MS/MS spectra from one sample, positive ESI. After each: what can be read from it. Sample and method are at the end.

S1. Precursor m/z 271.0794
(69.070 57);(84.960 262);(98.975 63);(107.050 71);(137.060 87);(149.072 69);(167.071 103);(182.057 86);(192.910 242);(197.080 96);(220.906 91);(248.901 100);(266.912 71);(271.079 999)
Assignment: Ion formula probably C10H16NaO7+. This ion alone may not settle the call. Observed at 0.6 min.

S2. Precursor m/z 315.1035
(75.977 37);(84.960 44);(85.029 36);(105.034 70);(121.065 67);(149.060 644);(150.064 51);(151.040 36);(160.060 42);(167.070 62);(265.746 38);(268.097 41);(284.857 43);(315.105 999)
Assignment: Ion formula probably C12H28OPS3+. The call may need more than this one scan. Observed at 0.6 min.

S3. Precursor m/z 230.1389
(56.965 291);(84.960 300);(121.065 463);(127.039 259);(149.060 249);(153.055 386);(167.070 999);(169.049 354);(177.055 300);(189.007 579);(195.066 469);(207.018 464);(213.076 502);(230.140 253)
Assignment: Likely formula C11H16O4 ([M+NH4]+, ion C11H20NO4+). Much of the strong signal is not assigned to this ion. Observed at 0.6 min.

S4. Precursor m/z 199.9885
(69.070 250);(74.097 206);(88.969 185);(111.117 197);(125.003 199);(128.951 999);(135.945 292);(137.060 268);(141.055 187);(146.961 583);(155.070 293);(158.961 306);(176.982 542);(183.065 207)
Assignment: Reads as inorganic or metal-containing ion. (p = 0.80). Observed at 0.7 min.

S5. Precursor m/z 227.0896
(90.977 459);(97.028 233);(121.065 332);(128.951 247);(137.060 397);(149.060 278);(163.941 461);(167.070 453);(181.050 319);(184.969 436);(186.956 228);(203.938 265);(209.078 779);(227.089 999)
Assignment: Ion formula probably C9H16NaO5+. The call may need more than this one scan. Observed at 0.7 min.

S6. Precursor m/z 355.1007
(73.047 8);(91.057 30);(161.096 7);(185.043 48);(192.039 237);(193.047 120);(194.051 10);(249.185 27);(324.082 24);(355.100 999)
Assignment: [M+Na]+ of C14H20O9; a weak lead is Leonuriside A, COc1cc(O)cc(OC)c1OC1OC(CO)C(O)C(O)C1O or something close to it. Likely class: Organooxygen compounds. (p = 0.52). Observed at 0.7 min.
Peak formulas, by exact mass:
  355.100 precursor
  324.082 C13H17NaO8+•
  193.047 C8H10NaO4+
  192.039 C8H9NaO4+•
  185.043 C6H10NaO5+
Chance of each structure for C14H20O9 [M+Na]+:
  Leonuriside A, COc1cc(O)cc(OC)c1OC1OC(CO)C(O)C(O)C1O 32%
  Koaburaside, COc1cc(OC2OC(CO)C(O)C(O)C2O)cc(OC)c1O 16%
  something else 52%

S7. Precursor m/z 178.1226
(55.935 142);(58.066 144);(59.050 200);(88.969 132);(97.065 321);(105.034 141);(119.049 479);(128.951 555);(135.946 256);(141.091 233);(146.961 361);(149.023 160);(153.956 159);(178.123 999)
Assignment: The ion is C11H16NO+. Observed at 0.7 min.

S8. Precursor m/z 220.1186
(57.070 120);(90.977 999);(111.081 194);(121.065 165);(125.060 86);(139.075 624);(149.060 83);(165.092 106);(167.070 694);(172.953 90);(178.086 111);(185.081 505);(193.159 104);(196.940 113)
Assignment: Likely formula C9H14O5 ([M+NH4]+, ion C9H18NO5+). (p = 0.98). Observed at 0.7 min.
Peak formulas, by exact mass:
  185.081 C9H13O4+ loss of H2O + NH3
  167.070 C9H11O3+ loss of 2 H2O + NH3
  149.060 C9H9O2+ loss of H9NO3
  139.075 C8H11O2+ loss of CH7NO3
  125.060 C7H9O2+ loss of C2H9NO3
  121.065 C8H9O+ loss of CH9NO4
  111.081 C7H11O+
  57.070 C4H9+

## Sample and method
MS platform: Q Exactive
Preparation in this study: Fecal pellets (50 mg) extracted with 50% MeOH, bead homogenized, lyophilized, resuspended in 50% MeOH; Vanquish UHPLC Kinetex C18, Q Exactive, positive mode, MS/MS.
Sample: run type: medium control; material: bedding
Study: ONR RatStudy
Accession: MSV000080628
